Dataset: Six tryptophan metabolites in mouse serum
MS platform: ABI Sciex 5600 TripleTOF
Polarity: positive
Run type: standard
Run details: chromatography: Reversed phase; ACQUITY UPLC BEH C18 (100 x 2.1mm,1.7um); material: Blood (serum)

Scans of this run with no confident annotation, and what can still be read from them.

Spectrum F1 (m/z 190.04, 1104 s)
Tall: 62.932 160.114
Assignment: Reads as inorganic or metal-containing ion. This scan alone may not settle the call. (p = 0.78)

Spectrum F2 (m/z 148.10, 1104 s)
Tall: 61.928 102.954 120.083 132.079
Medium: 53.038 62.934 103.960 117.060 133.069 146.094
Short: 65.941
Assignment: Reads as inorganic or metal-containing ion. (p = 0.80)

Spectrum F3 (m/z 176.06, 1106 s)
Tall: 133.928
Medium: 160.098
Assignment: Reads as inorganic or metal-containing ion. This scan alone may not settle the call. (p = 0.78)

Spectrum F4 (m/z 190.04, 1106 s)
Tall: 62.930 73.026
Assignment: Reads as inorganic or metal-containing ion. This scan alone may not settle the call. (p = 0.78)

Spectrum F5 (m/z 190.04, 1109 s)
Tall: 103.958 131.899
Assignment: Reads as inorganic or metal-containing ion. This scan alone may not settle the call. (p = 0.78)

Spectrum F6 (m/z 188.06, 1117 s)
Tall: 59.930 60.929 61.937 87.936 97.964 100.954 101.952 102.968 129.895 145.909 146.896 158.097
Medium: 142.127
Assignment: Reads as inorganic or metal-containing ion. This scan alone may not settle the call. (p = 0.78)

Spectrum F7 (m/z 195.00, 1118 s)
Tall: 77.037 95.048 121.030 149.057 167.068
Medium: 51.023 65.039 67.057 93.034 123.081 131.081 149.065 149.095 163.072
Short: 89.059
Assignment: Unknown.

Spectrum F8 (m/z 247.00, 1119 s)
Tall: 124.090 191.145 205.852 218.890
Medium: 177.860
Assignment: Reads as inorganic or metal-containing ion. This scan alone may not settle the call. (p = 0.78)

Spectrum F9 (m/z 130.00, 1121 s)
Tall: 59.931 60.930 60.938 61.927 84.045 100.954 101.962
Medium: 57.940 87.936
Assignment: Reads as inorganic or metal-containing ion. (p = 0.80)

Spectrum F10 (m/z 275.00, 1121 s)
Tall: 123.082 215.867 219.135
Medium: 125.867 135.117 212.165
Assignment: Reads as inorganic or metal-containing ion. This scan alone may not settle the call. (p = 0.78)

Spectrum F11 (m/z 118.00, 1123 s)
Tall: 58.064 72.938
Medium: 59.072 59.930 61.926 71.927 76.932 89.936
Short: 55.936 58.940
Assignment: Reads as inorganic or metal-containing ion. (p = 0.80)

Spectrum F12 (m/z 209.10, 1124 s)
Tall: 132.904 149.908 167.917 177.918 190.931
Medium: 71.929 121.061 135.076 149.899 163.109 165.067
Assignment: Reads as inorganic or metal-containing ion. (p = 0.80)

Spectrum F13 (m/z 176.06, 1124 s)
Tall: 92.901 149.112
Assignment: Reads as inorganic or metal-containing ion. This scan alone may not settle the call. (p = 0.78)

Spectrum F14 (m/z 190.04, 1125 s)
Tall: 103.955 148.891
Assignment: Reads as inorganic or metal-containing ion. This scan alone may not settle the call. (p = 0.78)

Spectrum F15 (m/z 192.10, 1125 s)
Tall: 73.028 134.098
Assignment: Reads as inorganic or metal-containing ion. This scan alone may not settle the call. (p = 0.78)

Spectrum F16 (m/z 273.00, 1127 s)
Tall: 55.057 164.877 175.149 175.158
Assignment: Reads as inorganic or metal-containing ion. This scan alone may not settle the call. (p = 0.78)

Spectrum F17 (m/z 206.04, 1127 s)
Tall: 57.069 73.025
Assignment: Reads as inorganic or metal-containing ion. This scan alone may not settle the call. (p = 0.78)

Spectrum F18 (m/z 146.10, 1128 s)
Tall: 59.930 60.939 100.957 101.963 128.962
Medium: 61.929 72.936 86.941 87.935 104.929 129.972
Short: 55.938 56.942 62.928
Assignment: Reads as inorganic or metal-containing ion. (p = 0.80)

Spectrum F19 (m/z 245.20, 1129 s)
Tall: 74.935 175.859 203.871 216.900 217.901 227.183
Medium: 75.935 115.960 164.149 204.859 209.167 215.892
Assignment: Reads as inorganic or metal-containing ion. This scan alone may not settle the call. (p = 0.78)

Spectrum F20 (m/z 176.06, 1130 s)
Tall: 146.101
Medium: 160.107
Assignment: Reads as inorganic or metal-containing ion. This scan alone may not settle the call. (p = 0.78)

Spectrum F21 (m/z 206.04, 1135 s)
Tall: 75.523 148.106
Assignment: Reads as inorganic or metal-containing ion. This scan alone may not settle the call. (p = 0.78)

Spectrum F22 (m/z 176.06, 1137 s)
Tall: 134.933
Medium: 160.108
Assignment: Reads as inorganic or metal-containing ion. This scan alone may not settle the call. (p = 0.78)

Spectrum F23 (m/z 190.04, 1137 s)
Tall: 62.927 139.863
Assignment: Reads as inorganic or metal-containing ion. This scan alone may not settle the call. (p = 0.78)

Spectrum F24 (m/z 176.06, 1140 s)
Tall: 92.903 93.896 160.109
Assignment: Reads as inorganic or metal-containing ion. This scan alone may not settle the call. (p = 0.78)

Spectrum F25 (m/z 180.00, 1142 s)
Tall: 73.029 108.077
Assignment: Reads as inorganic or metal-containing ion. This scan alone may not settle the call. (p = 0.78)
